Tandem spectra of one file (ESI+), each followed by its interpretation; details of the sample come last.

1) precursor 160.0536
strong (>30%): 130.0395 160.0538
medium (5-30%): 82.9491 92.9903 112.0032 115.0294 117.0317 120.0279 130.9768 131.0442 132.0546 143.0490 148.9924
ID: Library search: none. Formula: undetermined. Retention 201 s.

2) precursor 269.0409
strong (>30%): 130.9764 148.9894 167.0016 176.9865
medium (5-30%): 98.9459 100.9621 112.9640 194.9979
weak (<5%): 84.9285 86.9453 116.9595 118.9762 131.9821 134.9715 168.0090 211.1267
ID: Reads as inorganic or metal-containing ion. Retention 96 s.

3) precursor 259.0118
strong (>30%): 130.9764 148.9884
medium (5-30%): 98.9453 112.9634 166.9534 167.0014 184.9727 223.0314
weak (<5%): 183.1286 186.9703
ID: Reads as inorganic or metal-containing ion. This scan alone may not settle the call. Retention 36 s.

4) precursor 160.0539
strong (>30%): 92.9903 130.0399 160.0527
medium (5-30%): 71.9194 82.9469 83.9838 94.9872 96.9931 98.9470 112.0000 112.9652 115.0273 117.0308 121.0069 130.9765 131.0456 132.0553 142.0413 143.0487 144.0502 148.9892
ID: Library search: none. Formula: undetermined. Retention 38 s.

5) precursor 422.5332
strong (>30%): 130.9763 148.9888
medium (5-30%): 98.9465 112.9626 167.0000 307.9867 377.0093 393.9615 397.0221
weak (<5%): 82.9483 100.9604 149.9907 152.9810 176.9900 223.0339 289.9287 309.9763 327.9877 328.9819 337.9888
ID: Reads as inorganic or metal-containing ion. Retention 116 s.

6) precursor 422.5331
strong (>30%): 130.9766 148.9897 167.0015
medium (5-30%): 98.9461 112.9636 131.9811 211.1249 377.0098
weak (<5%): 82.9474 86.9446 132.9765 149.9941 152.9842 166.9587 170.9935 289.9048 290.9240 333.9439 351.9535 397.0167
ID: Reads as inorganic or metal-containing ion. Retention 81 s.

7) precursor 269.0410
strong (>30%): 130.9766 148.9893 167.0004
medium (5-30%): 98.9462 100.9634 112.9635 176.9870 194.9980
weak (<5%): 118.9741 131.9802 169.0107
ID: Reads as inorganic or metal-containing ion. Retention 168 s.

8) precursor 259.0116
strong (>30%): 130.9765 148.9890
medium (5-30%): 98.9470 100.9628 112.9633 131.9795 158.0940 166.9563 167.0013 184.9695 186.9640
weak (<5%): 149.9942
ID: Reads as inorganic or metal-containing ion. This scan alone may not settle the call. Retention 171 s.

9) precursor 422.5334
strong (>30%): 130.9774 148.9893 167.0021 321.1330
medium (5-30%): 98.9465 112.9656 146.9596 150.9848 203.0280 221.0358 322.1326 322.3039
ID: Reads as inorganic or metal-containing ion. This scan alone may not settle the call. Retention 311 s.

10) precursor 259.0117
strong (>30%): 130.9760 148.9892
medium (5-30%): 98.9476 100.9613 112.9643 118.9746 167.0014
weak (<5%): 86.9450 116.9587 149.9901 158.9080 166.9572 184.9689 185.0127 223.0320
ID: Reads as inorganic or metal-containing ion. This scan alone may not settle the call. Retention 218 s.

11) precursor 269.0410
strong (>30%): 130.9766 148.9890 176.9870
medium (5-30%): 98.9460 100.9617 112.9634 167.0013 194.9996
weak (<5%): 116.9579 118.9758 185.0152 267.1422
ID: Reads as inorganic or metal-containing ion. Retention 23 s.

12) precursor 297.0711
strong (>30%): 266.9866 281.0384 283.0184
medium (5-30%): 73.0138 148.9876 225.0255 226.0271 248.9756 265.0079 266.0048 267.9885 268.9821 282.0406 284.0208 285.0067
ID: Reads as metal adduct ion. Retention 287 s.

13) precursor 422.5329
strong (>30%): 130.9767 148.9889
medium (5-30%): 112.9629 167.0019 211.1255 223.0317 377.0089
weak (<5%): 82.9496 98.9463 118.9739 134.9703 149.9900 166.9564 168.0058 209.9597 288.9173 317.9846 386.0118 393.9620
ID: Reads as inorganic or metal-containing ion. Retention 44 s.

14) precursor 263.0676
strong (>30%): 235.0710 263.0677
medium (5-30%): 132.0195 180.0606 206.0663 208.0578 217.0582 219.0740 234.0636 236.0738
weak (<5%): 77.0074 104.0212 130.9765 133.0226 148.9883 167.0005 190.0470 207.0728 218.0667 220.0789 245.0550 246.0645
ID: Reads as calcium adduct ion (CaC9H16N2O3Na+). Retention 258 s.

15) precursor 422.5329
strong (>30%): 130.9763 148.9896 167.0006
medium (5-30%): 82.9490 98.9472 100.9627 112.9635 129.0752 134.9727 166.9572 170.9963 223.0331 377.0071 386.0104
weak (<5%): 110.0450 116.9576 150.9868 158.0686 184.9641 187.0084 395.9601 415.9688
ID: Reads as inorganic or metal-containing ion. Retention 234 s.

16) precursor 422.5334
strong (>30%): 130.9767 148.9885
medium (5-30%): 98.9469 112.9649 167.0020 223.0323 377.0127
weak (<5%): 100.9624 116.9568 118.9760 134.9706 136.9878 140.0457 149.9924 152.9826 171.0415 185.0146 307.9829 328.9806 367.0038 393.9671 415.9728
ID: Reads as inorganic or metal-containing ion. Retention 155 s.

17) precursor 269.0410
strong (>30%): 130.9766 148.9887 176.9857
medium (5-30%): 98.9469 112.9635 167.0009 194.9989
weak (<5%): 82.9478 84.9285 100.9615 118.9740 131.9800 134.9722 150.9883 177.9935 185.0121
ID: Reads as inorganic or metal-containing ion. Retention 62 s.

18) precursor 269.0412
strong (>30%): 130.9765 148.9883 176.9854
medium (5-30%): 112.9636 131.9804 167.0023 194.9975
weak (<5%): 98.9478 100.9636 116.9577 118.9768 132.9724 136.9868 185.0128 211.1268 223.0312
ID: Reads as inorganic or metal-containing ion. Retention 131 s.

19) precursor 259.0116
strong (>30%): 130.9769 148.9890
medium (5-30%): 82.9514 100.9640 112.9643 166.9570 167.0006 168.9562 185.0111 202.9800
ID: Reads as inorganic or metal-containing ion. This scan alone may not settle the call. Retention 63 s.

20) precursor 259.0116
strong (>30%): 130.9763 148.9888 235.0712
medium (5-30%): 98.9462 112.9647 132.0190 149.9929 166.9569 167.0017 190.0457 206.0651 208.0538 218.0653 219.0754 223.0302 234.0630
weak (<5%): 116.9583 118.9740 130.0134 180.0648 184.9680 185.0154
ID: Reads as inorganic or metal-containing ion. This scan alone may not settle the call. Retention 259 s.

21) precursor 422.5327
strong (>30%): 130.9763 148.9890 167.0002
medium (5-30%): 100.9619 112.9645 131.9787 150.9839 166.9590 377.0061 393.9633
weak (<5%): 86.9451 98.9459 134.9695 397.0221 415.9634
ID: Reads as inorganic or metal-containing ion. Retention 272 s.

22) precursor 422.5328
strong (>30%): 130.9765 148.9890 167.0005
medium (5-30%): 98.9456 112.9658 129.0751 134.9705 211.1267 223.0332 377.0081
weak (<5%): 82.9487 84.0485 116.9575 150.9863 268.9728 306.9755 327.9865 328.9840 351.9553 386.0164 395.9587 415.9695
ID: Reads as inorganic or metal-containing ion. Retention 191 s.

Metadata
MS platform: impact HD
Study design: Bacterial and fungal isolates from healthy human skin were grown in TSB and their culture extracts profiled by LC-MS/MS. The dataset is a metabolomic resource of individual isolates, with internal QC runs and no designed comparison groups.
Run type: pooled QC
Title: Human Skin Microbiome Isolates
Tags: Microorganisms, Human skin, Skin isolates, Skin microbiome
